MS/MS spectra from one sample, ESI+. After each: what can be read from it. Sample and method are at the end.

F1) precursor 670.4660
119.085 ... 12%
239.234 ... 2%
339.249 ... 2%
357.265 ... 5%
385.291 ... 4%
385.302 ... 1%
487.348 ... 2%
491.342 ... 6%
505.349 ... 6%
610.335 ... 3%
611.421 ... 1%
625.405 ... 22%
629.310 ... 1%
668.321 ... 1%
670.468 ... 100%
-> Precursor loses C2H7N to 625.405. By mass alone: 119.085 C9H11+. Retention time: 274 s.

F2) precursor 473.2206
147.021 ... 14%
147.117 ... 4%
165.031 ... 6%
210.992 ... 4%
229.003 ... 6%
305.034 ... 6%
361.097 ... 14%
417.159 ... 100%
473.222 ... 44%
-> Precursor loses C4H8 to 417.159. Formula candidates: C23H39O6P2+ (score 0.13, explains 100%). Retention time: 270 s.

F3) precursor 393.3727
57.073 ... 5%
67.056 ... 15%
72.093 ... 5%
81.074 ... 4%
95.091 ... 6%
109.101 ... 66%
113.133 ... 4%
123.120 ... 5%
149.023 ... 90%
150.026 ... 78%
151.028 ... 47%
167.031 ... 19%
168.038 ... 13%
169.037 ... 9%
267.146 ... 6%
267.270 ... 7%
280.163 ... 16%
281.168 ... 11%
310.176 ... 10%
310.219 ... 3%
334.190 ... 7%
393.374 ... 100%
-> Tentative composition C26H49O2+. Another ion of the same compound would help confirm this. Retention time: 271 s.

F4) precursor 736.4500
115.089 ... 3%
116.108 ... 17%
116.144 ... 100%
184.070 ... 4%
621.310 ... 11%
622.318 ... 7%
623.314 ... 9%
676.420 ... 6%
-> By mass alone: 116.144 C7H18N+, 116.108 C6H14NO+. Retention time: 283 s.

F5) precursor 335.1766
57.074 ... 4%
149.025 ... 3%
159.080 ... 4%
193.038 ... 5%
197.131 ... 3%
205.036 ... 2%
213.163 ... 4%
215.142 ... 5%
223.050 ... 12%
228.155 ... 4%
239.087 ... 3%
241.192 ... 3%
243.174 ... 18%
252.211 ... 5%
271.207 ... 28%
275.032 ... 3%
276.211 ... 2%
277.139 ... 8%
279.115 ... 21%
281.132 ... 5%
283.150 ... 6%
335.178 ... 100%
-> Tentative composition C19H28O3P+. May be an in-source fragment. Retention time: 274 s.

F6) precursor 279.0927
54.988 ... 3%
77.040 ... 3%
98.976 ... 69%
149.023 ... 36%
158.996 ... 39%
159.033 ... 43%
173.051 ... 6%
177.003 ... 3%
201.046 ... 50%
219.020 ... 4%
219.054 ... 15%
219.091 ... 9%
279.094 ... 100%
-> Composition C18H16OP+; not identified further. Much of the strong signal is not assigned to this ion. Retention time: 294 s.

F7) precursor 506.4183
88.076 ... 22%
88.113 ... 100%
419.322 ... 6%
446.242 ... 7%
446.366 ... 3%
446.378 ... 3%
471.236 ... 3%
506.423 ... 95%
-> By mass alone: 88.113 C5H14N+, 88.076 C4H10NO+. Formula candidates: C31H56NO4+ (score 0.36, explains 57%). Retention time: 291 s.

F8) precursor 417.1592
57.073 ... 2%
83.050 ... 1% C5H7O+
117.011 ... 1%
147.020 ... 3% C5H8O3P+
147.116 ... 7% C11H15+
159.081 ... 1% C11H11O+
161.132 ... 1% C12H17+
165.030 ... 1%
193.041 ... 1%
205.041 ... 1%
210.991 ... 1%
213.164 ... 1% C16H21+
215.143 ... 5% C15H19O+
223.051 ... 6% C11H12O3P+ loss of C8H19O3P
229.002 ... 7% C5H11O6P2+ loss of C14H20
243.175 ... 1% C17H23O+ loss of C2H8O5P2
271.205 ... 4%
279.115 ... 7% C15H20O3P+ loss of C4H11O3P
305.034 ... 5% C11H15O6P2+ loss of C8H16
335.178 ... 10% C19H28O3P+ loss of H3O3P
361.098 ... 13% C15H23O6P2+ loss of C4H8
417.159 ... 100% C19H31O6P2+ (precursor)
-> Tentatively CC(C)(C)c1ccc(OP2OCC3(COP(O)OC3)CO2)c(C(C)(C)C)c1 (C19H30O6P2, [M+H]+). (p = 0.53). Retention time: 271 s.
Ranked candidates for C19H30O6P2 [M+H]+: CC(C)(C)c1ccc(OP2OCC3(COP(O)OC3)CO2)c(C(C)(C)C)c1: 0.53; something else: 0.47

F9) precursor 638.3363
279.115 ... 3%
335.177 ... 4%
453.123 ... 6% C21H27O7P2+ loss of C12H27N
509.184 ... 20% C25H35O7P2+ loss of C8H19N
565.248 ... 16% C29H43O7P2+ loss of C4H11N
621.309 ... 100% C33H51O7P2+ loss of NH3
638.337 ... 18% C33H54NO7P2+ (precursor)
-> Tentative composition C33H54NO7P2+. (p = 0.59). Retention time: 274 s.
Ranked candidates for C33H50O7P2 [M+NH4]+: CC(C)(C)c1ccc(OP2OCC3(CO2)COP(=O)(Oc2ccc(C(C)(C)C)cc2C(C)(C)C)OC3)c(C(C)(C)C)c1: 0.39; something else: 0.61

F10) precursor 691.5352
184.073 ... 32% C5H15NO4P+
593.520 ... 2%
631.379 ... 3%
673.512 ... 1%
673.538 ... 1%
691.540 ... 100% C37H76N2O7P+ (precursor)
-> A weak lead: SM 32:1;O3, C37H75N2O7P, [M+H]+. A better scan would help confirm this. (p = 0.70). Retention time: 293 s.

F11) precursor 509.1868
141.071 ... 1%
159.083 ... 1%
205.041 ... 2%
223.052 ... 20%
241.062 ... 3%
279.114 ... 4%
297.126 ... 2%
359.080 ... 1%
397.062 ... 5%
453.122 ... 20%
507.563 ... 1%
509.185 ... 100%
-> Likely metal adduct ion. (p = 0.66). Retention time: 281 s.

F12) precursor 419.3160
57.072 ... 6%
71.087 ... 13%
85.102 ... 11% C6H13+
127.148 ... 12% C9H19+
149.023 ... 81% C8H5O3+
275.165 ... 18% C17H23O3+ loss of C9H20O
293.177 ... 7% C17H25O4+ loss of C9H18
419.317 ... 100% C26H43O4+ (precursor)
-> [M+H]+ of C26H42O4; probably Diisononyl phthalate, CC(C)CCCCCCOC(=O)c1ccccc1C(=O)OCCCCCCC(C)C or a near isomer. Likely class: Benzene and substituted derivatives. (p = 0.76). Retention time: 292 s.
Ranked candidates for C26H42O4 [M+H]+: Diisononyl phthalate, CC(C)CCCCCCOC(=O)c1ccccc1C(=O)OCCCCCCC(C)C: 0.76; Bis(3,5,5-trimethylhexyl) phthalate, CC(CCOC(=O)c1ccccc1C(=O)OCCC(C)CC(C)(C)C)CC(C)(C)C: 0.08; something else: 0.16

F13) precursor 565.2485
215.143 ... 3% C15H19O+
223.052 ... 18% C11H12O3P+
271.206 ... 5% C19H27O+
279.115 ... 11% C15H20O3P+
297.125 ... 2%
335.178 ... 7%
397.060 ... 5% C17H19O7P2+ loss of C12H24
453.123 ... 21% C21H27O7P2+ loss of C8H16
509.186 ... 72% C25H35O7P2+ loss of C4H8
565.248 ... 100% C29H43O7P2+ (precursor)
-> Tentative composition C29H43O7P2+. (p = 0.58). Retention time: 279 s.

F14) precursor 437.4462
83.087 ... 8%
100.113 ... 100% C6H14N+
149.023 ... 6%
377.293 ... 4%
392.287 ... 9%
420.167 ... 7%
437.447 ... 57% C28H57N2O+ (precursor)
-> C28H57N2O+; most likely C28H56N2O as [M+H]+. No structure assigned. (p = 0.88). Retention time: 270 s.

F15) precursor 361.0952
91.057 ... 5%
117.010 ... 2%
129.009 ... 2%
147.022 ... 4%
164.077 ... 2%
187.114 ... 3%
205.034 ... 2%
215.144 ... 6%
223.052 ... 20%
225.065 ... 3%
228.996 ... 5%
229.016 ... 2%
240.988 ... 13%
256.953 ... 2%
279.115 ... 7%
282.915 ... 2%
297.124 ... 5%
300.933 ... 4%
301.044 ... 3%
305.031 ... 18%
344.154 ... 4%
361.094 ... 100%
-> Tentative composition C15H23O6P2+. May be an in-source fragment. Retention time: 274 s.

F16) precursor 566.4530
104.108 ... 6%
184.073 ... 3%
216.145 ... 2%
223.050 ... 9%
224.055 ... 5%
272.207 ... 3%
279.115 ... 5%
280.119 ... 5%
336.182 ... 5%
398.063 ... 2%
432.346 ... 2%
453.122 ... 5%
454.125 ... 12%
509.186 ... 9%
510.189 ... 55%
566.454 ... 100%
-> Tentative composition C30H65NO6P+. Retention time: 281 s.

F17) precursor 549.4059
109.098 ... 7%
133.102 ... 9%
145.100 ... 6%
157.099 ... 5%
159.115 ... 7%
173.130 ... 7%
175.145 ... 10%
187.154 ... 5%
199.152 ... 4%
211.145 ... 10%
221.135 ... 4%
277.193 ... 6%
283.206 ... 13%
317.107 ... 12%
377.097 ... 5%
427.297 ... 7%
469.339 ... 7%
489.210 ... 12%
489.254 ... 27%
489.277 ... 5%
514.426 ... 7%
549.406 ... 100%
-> By mass alone: 133.102 C10H13+. Retention time: 273 s.

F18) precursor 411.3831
57.073 ... 3%
67.056 ... 6%
74.100 ... 3%
81.072 ... 3%
109.102 ... 73% C8H13+
127.112 ... 16% C8H15O+
223.117 ... 2%
267.261 ... 3%
351.257 ... 3%
393.371 ... 16% C26H49O2+ loss of H2O
411.382 ... 100% C26H51O3+ (precursor)
-> Tentative composition C26H51O3+. A better scan would help confirm this. (p = 0.78). Retention time: 271 s.
Ranked candidates for C26H50O3 [M+H]+: 4-(oxolan-2-yl)butan-2-yl octadecanoate, CCCCCCCCCCCCCCCCCC(=O)OC(C)CCC1CCCO1: 0.09; octyl (Z,12R)-12-hydroxyoctadec-9-enoate, CCCCCCCCOC(=O)CCCCCCCC=CCC(O)CCCCCC: 0.06; something else: 0.85

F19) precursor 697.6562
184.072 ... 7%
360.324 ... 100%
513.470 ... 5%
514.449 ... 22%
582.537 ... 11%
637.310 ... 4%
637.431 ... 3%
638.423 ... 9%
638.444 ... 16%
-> Tentative composition C44H86N2NaO2+. (p = 0.89). Retention time: 271 s.

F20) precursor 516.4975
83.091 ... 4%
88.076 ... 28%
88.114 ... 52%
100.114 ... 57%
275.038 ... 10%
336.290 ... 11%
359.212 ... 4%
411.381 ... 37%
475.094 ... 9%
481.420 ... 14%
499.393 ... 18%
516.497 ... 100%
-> Tentative composition C31H66NO4+. A better scan would help confirm this. Retention time: 273 s.

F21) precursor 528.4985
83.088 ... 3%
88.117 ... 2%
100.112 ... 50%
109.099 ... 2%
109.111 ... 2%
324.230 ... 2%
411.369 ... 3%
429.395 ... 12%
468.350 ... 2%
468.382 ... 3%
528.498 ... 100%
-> By mass alone: 100.112 C6H14N+. Formula candidates: C32H66NO4+ (score 0.76, explains 48%). Retention time: 273 s.

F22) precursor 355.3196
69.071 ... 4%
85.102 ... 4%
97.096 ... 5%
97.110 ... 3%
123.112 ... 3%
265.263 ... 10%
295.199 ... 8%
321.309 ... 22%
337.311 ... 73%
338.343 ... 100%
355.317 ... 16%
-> Tentative composition C22H43O3+. A better scan would help confirm this. Retention time: 279 s.

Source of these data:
Run type: pooled QC
Method: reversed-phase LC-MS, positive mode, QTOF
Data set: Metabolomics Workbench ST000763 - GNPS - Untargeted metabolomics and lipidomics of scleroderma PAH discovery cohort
